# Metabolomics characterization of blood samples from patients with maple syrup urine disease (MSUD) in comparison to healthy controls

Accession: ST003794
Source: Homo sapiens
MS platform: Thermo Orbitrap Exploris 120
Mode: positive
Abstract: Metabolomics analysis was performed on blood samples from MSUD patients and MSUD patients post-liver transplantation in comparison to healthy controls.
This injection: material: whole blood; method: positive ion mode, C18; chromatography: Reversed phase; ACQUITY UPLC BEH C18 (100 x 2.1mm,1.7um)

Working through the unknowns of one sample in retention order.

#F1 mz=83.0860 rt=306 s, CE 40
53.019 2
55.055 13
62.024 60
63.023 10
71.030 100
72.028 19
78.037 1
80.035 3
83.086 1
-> Fragments with one fitting formula: 55.055 C4H7+. No formula scored well. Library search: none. The spectrum may be mixed.

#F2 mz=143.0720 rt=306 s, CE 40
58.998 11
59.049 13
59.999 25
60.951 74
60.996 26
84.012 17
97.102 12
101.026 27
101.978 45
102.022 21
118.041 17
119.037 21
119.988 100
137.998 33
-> Fragments with one fitting formula: 59.049 C3H7O+. No formula scored well. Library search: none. The spectrum may be mixed.

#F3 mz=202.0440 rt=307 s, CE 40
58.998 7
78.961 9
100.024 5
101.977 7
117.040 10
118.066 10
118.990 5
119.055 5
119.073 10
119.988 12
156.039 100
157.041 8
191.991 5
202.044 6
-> The ion is C9H11ClNO2+. What was isolated is the M+2 isotope of that ion. The spectrum may be mixed.

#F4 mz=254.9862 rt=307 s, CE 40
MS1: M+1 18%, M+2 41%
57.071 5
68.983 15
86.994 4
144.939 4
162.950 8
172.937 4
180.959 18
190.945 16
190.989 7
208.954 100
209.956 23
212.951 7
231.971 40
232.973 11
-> Likely inorganic or metal-containing ion.

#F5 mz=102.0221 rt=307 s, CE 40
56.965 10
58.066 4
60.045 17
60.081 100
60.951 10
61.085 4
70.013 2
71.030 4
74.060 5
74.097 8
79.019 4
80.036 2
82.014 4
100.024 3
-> No formula scored well. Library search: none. The spectrum may be mixed.

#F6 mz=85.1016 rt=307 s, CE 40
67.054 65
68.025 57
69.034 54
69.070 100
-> Tentative composition C6H13+. The spectrum may be mixed.

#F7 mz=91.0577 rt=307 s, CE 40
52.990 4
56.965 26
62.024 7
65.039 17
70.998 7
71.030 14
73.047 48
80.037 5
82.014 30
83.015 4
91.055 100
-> Neutral losses: H2O to 73.047. No formula scored well. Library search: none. The spectrum may be mixed.

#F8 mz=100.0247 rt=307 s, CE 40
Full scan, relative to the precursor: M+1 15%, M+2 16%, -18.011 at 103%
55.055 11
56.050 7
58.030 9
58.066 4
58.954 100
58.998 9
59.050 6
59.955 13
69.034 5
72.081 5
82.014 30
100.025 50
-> Neutral losses: H2O to 82.014. No formula scored well. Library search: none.
